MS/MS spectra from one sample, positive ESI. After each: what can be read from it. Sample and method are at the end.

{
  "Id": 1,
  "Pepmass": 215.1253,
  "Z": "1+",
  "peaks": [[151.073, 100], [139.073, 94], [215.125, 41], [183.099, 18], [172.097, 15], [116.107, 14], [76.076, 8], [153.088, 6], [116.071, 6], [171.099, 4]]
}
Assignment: [M+H]+ of C7H14N6O2; best candidate, uncertain: 2-N,4-N-bis(methoxymethyl)-1,3,5-triazine-2,4,6-triamine, COCNc1nc(N)nc(NCOC)n1. Likely class: Triazines. Estimated probability 0.67. RT = 0.3 min.
Peaks: 76.076 = C3H10NO+; 183.099 = C6H11N6O+ (loss of CH4O); 215.125 = precursor
Chance of each structure for C7H14N6O2 [M+H]+: 2-N,4-N-bis(methoxymethyl)-1,3,5-triazine-2,4,6-triamine, COCNc1nc(N)nc(NCOC)n1 (0.67); 2-N,2-N-bis(methoxymethyl)-1,3,5-triazine-2,4,6-triamine, COCN(COC)c1nc(N)nc(N)n1 (0.10); something else (0.23)

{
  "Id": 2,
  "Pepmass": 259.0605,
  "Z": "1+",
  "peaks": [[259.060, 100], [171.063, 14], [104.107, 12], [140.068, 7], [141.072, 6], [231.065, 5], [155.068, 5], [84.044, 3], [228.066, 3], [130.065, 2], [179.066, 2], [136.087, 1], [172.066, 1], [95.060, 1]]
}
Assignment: Composition C14H11O5+; not identified further. This scan alone may not settle the call. RT = 0.2 min

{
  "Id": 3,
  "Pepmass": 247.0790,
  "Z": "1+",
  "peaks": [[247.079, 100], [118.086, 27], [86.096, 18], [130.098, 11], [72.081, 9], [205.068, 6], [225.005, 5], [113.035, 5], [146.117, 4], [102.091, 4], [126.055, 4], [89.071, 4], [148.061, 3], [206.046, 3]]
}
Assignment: Mass differences fit C2H2O to 205.068. Low-mass fragments fit 126.055 C6H8NO2+, 113.035 C4H5N2O2+, 89.071 C3H9N2O+, 72.081 C4H10N+. RT = 0.3 min

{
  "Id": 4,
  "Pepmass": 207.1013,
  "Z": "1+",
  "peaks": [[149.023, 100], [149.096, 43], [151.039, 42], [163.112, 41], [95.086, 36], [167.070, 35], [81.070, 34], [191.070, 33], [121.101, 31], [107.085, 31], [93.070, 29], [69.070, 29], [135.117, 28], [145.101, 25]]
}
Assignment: C12H15O3+; most likely C12H14O3 as [M+H]+. No structure assigned. Estimated probability 0.74. RT = 0.2 min.
Peaks: 69.070 = C5H9+; 81.070 = C6H9+; 93.070 = C7H9+; 95.086 = C7H11+; 107.085 = C8H11+; 135.117 = C10H15+ (loss of C2O3); 145.101 = C11H13+ (loss of CH2O3); 149.023 = C8H5O3+ (loss of C4H10); 149.096 = C10H13O+ (loss of C2H2O2); 151.039 = C8H7O3+ (loss of C4H8); 163.112 = C11H15O+ (loss of CO2); 167.070 = C9H11O3+ (loss of C3H4); 191.070 = C11H11O3+ (loss of CH4)

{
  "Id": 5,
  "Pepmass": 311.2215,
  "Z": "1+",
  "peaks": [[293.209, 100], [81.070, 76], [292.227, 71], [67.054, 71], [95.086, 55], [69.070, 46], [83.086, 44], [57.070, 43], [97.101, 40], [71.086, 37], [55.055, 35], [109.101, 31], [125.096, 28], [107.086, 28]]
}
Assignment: Composition C18H31O4+; not identified further. Estimated probability 1.00. RT = 0.2 min.
Peaks: 55.055 = C4H7+; 57.070 = C4H9+; 67.054 = C5H7+; 69.070 = C5H9+; 71.086 = C5H11+; 81.070 = C6H9+; 83.086 = C6H11+; 95.086 = C7H11+; 97.101 = C7H13+; 107.086 = C8H11+; 109.101 = C8H13+; 125.096 = C8H13O+

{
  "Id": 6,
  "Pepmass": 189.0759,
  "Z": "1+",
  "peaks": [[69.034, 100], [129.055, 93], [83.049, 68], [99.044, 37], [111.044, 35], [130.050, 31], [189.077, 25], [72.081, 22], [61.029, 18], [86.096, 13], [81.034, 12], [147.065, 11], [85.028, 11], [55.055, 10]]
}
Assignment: Mass differences fit C2H2O to 147.065, C2H4O2 to 129.055. Low-mass fragments fit 147.065 C6H11O4+, 130.050 C5H8NO3+, 129.055 C6H9O3+, 111.044 C6H7O2+, 99.044 C5H7O2+, 85.028 C4H5O2+, 83.049 C5H7O+, 81.034 C5H5O+, 69.034 C4H5O+, 61.029 C2H5O2+, 55.055 C4H7+. RT = 0.3 min

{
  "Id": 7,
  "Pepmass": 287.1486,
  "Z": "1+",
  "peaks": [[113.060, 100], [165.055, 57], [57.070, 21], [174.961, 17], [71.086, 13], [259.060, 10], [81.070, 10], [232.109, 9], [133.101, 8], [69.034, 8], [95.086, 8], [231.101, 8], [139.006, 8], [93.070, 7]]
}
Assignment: [M+H]+ of C14H22O6; best candidate, uncertain: C=C(C)C(=O)OCCOCCOCCOC(=O)C(=C)C. Estimated probability 0.56. RT = 0.2 min.
Peaks: 57.070 = C4H9+; 69.034 = C4H5O+; 71.086 = C5H11+; 81.070 = C6H9+; 93.070 = C7H9+; 95.086 = C7H11+; 113.060 = C6H9O2+; 133.101 = C10H13+
Chance of each structure for C14H22O6 [M+H]+: C=C(C)C(=O)OCCOCCOCCOC(=O)C(=C)C (0.56); something else (0.44)

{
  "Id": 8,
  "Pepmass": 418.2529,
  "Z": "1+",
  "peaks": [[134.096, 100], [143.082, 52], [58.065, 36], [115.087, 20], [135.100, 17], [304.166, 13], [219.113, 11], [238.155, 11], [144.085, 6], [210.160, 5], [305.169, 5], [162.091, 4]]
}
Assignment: Low-mass fragments fit 143.082 C6H11N2O2+, 134.096 C9H12N+, 115.087 C5H11N2O+, 58.065 C3H8N+. RT = 0.2 min

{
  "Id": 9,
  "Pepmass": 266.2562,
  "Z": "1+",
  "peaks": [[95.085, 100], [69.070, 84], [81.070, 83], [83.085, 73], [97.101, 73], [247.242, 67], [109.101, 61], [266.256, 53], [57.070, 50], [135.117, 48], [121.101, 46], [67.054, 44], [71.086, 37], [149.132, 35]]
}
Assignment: Low-mass fragments fit 71.086 C5H11+, 57.070 C4H9+. RT = 0.1 min

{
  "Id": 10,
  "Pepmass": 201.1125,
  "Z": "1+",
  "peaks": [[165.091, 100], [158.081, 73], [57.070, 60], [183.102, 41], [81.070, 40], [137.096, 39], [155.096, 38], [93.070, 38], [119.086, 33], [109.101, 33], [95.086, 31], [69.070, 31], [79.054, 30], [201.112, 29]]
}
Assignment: C10H17O4+; most likely C10H16O4 as [M+H]+. No structure assigned. Estimated probability 0.86. RT = 0.2 min.
Peaks: 57.070 = C4H9+; 69.070 = C5H9+; 79.054 = C6H7+; 81.070 = C6H9+; 93.070 = C7H9+; 95.086 = C7H11+; 109.101 = C8H13+ (loss of C2H4O4); 119.086 = C9H11+ (loss of CH6O4); 137.096 = C9H13O+ (loss of CH2O2 + H2O); 165.091 = C10H13O2+ (loss of 2 H2O); 183.102 = C10H15O3+ (loss of H2O); 201.112 = precursor

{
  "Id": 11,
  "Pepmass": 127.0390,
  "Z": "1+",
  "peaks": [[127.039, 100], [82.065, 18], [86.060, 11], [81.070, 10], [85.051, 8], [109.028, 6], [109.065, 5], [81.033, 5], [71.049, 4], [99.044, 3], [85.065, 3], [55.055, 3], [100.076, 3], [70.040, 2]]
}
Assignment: Composition C6H7O3+; not identified further. RT = 0.3 min

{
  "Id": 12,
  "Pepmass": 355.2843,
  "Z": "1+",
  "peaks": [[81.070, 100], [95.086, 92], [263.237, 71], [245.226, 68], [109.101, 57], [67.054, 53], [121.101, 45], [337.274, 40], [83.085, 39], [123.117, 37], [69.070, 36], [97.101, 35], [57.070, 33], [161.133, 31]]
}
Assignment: C21H39O4+; most likely C21H38O4 as [M+H]+. No structure assigned. Estimated probability 0.97. RT = 0.1 min.
Peaks: 57.070 = C4H9+; 67.054 = C5H7+; 69.070 = C5H9+; 81.070 = C6H9+; 83.085 = C6H11+; 95.086 = C7H11+; 97.101 = C7H13+; 109.101 = C8H13+; 123.117 = C9H15+; 161.133 = C12H17+; 245.226 = C18H29+; 263.237 = C18H31O+ (loss of C3H8O3); 337.274 = C21H37O3+ (loss of H2O)

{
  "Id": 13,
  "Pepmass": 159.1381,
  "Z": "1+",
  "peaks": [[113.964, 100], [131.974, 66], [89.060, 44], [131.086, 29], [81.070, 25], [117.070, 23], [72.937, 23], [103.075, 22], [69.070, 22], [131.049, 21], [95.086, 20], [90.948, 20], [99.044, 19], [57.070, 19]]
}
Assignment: C9H19O2+; most likely C9H18O2 as [M+H]+. No structure assigned. RT = 0.2 min

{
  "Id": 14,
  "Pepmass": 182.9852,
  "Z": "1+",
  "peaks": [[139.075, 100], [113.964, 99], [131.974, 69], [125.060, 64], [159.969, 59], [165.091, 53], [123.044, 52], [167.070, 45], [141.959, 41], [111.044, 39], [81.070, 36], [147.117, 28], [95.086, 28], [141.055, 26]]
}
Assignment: Likely iron adduct ion: FeC5H7N2O2+. Estimated probability 0.94. RT = 0.2 min

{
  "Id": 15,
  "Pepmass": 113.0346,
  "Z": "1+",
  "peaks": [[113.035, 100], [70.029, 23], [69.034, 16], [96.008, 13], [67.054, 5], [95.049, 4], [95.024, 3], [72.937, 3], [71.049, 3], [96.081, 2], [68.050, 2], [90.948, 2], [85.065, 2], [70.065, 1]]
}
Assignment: Likely Uracil, O=c1cc[nH]c(=O)[nH]1 (C4H4N2O2, [M+H]+). Estimated probability 0.78. RT = 0.3 min.
Peaks: 70.029 = C3H4NO+ (loss of HNCO); 95.024 = C4H3N2O+ (loss of H2O); 96.008 = C4H2NO2+ (loss of NH3); 113.035 = precursor
Chance of each structure for C4H4N2O2 [M+H]+: Uracil, O=c1cc[nH]c(=O)[nH]1 (0.78); something else (0.22)

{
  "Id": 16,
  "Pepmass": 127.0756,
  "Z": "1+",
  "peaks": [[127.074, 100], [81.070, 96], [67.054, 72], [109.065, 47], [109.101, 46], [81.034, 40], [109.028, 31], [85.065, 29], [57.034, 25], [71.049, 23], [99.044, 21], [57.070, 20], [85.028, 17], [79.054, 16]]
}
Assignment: C7H11O2+; most likely C7H10O2 as [M+H]+. No structure assigned. Estimated probability 0.84. RT = 0.2 min.
Peaks: 57.034 = C3H5O+ (loss of C4H6O); 57.070 = C4H9+ (loss of C3H2O2); 67.054 = C5H7+ (loss of C2H4O2); 71.049 = C4H7O+ (loss of C3H4O); 79.054 = C6H7+ (loss of CH4O2); 81.034 = C5H5O+ (loss of C2H6O); 81.070 = C6H9+ (loss of CH2O2); 85.028 = C4H5O2+ (loss of C3H6); 85.065 = C5H9O+ (loss of C2H2O); 99.044 = C5H7O2+ (loss of C2H4); 109.065 = C7H9O+ (loss of H2O); 127.074 = precursor

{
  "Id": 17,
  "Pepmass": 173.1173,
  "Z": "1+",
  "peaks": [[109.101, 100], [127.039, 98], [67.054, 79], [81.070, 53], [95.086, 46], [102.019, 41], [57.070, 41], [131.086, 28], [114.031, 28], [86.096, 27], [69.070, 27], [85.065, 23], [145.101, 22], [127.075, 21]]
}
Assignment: Mass differences fit C2H6O to 127.075, CH2O2 + H2O to 109.101. Low-mass fragments fit 127.075 C7H11O2+, 109.101 C8H13+, 95.086 C7H11+, 85.065 C5H9O+, 81.070 C6H9+, 69.070 C5H9+, 67.054 C5H7+, 57.070 C4H9+. RT = 0.2 min

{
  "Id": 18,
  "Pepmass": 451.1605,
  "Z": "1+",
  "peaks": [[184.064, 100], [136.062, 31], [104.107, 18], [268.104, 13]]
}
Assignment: Low-mass fragments fit 136.062 C5H6N5+, 104.107 C5H14NO+. Commonly read as 136.062 (protonated adenine), 104.107 (choline), though other structures fit. RT = 0.3 min

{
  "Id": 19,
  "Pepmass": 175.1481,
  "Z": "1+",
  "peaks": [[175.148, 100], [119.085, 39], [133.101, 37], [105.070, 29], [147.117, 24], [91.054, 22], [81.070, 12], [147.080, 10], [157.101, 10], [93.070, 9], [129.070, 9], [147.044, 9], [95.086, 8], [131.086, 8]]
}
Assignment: Mass differences fit C2H4 to 147.117, C3H6 to 133.101, C4H8 to 119.085. Low-mass fragments fit 147.117 C11H15+, 133.101 C10H13+, 131.086 C10H11+, 119.085 C9H11+, 105.070 C8H9+, 95.086 C7H11+, 93.070 C7H9+, 91.054 C7H7+, 81.070 C6H9+. Commonly read as 91.054 (benzyl or tropylium), though other structures fit. RT = 0.2 min

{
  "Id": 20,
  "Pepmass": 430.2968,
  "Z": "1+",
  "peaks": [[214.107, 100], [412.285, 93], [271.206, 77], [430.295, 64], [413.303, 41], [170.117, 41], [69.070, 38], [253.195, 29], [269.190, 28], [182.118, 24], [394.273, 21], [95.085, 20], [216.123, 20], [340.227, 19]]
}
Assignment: Likely CCC(C)c1c(O)c(C(=O)C2C3C(C)CC(C)CC3C=CC2C2(C)OC2C)c(O)n1C or a close isomer (C26H39NO4, [M+H]+). Estimated probability 0.71. RT = 0.2 min.
Peaks: 69.070 = C5H9+; 95.085 = C7H11+; 170.117 = C9H16NO2+; 182.118 = C10H16NO2+; 214.107 = C10H16NO4+; 216.123 = C10H18NO4+; 253.195 = C19H25+; 269.190 = C19H25O+; 271.206 = C19H27O+; 340.227 = C22H30NO2+ (loss of C4H10O2); 394.273 = C26H36NO2+ (loss of 2 H2O); 412.285 = C26H38NO3+ (loss of H2O); 430.295 = precursor
Chance of each structure for C26H39NO4 [M+H]+: CCC(C)c1c(O)c(C(=O)C2C3C(C)CC(C)CC3C=CC2C2(C)OC2C)c(O)n1C (0.23); Trichobotrysin A, CCC(C)C1C(=O)C(=C(O)C2C3C(C)CCCC3C=C(C)C2C2(C)OC2C)C(=O)N1C (0.03); something else (0.74)

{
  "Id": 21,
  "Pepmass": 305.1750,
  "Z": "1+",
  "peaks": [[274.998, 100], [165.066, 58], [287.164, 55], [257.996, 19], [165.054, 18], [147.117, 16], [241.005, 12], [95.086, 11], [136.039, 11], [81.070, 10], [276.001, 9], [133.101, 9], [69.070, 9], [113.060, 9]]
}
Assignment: Best ion formula, uncertain: C18H25O4+. Much of the strong signal is not assigned to this ion. RT = 0.2 min

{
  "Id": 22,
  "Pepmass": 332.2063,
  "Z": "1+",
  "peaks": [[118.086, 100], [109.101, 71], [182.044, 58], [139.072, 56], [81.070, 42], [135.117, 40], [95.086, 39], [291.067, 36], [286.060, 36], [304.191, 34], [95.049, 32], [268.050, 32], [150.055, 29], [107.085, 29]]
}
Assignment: Best ion formula, uncertain: C16H30NO6+. This scan alone may not settle the call. Estimated probability 0.79. RT = 0.4 min.
Peaks: 81.070 = C6H9+; 95.049 = C6H7O+; 95.086 = C7H11+; 107.085 = C8H11+; 109.101 = C8H13+; 135.117 = C10H15+; 150.055 = C8H8NO2+; 182.044 = C8H8NO4+

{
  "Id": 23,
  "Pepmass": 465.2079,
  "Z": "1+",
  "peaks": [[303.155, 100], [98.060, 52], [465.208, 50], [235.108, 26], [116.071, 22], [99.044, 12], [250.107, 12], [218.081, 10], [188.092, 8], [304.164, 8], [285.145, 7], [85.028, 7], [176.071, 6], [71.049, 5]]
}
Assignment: Tentatively COC1=C(NC(CCC(N)=O)COC2OC(CO)C(O)C(O)C2O)CC(O)(CO)CC1=O or a related isomer (C19H32N2O11, [M+H]+). Estimated probability 0.52. RT = 0.3 min.
Peaks: 71.049 = C4H7O+; 85.028 = C4H5O2+; 98.060 = C5H8NO+; 99.044 = C5H7O2+; 116.071 = C5H10NO2+; 176.071 = C10H10NO2+; 188.092 = C8H14NO4+; 218.081 = C12H12NO3+; 235.108 = C12H15N2O3+; 250.107 = C13H16NO4+; 285.145 = C13H21N2O5+; 303.155 = C13H23N2O6+; 465.208 = precursor
Chance of each structure for C19H32N2O11 [M+H]+: COC1=C(NC(CCC(N)=O)COC2OC(CO)C(O)C(O)C2O)CC(O)(CO)CC1=O (0.26); COC1=C(NC(CCC(N)=O)COC2C(CO)OC(O)C(O)C2O)CC(O)(CO)CC1=O (0.13); something else (0.61)

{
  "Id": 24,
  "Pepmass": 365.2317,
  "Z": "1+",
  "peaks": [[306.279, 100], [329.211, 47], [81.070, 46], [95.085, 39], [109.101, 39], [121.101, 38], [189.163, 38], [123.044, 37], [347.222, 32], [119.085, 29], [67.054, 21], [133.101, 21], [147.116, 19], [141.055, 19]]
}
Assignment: C21H33O5+; most likely C21H32O5 as [M+H]+. No structure assigned. Estimated probability 0.80. RT = 0.2 min.
Peaks: 67.054 = C5H7+; 81.070 = C6H9+; 95.085 = C7H11+; 109.101 = C8H13+; 119.085 = C9H11+; 123.044 = C7H7O2+; 133.101 = C10H13+; 141.055 = C7H9O3+; 147.116 = C11H15+; 189.163 = C14H21+; 329.211 = C21H29O3+ (loss of 2 H2O); 347.222 = C21H31O4+ (loss of H2O)

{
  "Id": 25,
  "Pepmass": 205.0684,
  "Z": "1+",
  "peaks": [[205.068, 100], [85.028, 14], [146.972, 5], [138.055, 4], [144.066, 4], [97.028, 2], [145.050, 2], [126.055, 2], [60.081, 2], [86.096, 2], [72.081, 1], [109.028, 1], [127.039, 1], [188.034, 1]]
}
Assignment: Low-mass fragments fit 138.055 C7H8NO2+, 126.055 C6H8NO2+. RT = 0.3 min

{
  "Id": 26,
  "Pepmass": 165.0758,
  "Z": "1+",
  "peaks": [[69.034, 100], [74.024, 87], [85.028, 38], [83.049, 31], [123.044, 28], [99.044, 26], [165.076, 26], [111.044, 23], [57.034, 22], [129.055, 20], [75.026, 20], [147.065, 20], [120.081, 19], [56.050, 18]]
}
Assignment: Mass differences fit H2O to 147.065, 2 H2O to 129.055, 3 H2O to 111.044. Low-mass fragments fit 147.065 C6H11O4+, 99.044 C5H7O2+, 57.034 C3H5O+, 56.050 C3H6N+. RT = 0.3 min

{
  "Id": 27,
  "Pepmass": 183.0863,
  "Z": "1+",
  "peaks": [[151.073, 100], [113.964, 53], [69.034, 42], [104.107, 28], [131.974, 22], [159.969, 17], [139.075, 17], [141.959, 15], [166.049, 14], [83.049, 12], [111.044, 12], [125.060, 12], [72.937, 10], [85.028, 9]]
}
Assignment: Composition C6H15O6+; not identified further. Much of the strong signal is not assigned to this ion. RT = 0.3 min

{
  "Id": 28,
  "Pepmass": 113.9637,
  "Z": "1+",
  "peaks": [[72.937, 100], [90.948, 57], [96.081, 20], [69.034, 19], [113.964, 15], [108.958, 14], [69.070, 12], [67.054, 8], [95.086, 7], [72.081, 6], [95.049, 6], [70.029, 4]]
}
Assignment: Likely iron adduct ion: FeC2H4NO+. This scan alone may not settle the call. Estimated probability 0.95. RT = 0.2 min

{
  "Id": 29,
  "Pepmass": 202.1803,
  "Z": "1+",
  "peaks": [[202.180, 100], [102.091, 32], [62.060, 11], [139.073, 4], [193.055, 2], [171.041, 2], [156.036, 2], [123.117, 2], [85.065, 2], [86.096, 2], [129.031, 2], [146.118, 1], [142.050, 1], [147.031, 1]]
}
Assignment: C11H24NO2+; most likely C11H23NO2 as [M+H]+. No structure assigned. This scan alone may not settle the call. Estimated probability 0.74. RT = 0.3 min.
Peaks: 62.060 = C2H8NO+; 85.065 = C5H9O+; 86.096 = C5H12N+; 102.091 = C5H12NO+; 123.117 = C9H15+ (loss of C2H9NO2); 146.118 = C7H16NO2+ (loss of C4H8); 202.180 = precursor
Chance of each structure for C11H23NO2 [M+H]+: 4-Hydroxy-1-(2-hydroxyethyl)-2,2,6,6-tetramethylpiperidine, CC1(C)CC(O)CC(C)(C)N1CCO (0.11); something else (0.89)

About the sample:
Sample origin: Alternaria
Mass spectrometer: Q Exactive
Study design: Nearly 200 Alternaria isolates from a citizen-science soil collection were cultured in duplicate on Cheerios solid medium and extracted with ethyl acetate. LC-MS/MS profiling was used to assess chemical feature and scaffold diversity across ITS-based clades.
Extract: ethyl acetate
Time: 3 weeks
Method: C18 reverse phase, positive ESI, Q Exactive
Material: fungal culture extract
Title: Chemical and Genetic Fungal Diversity
Repository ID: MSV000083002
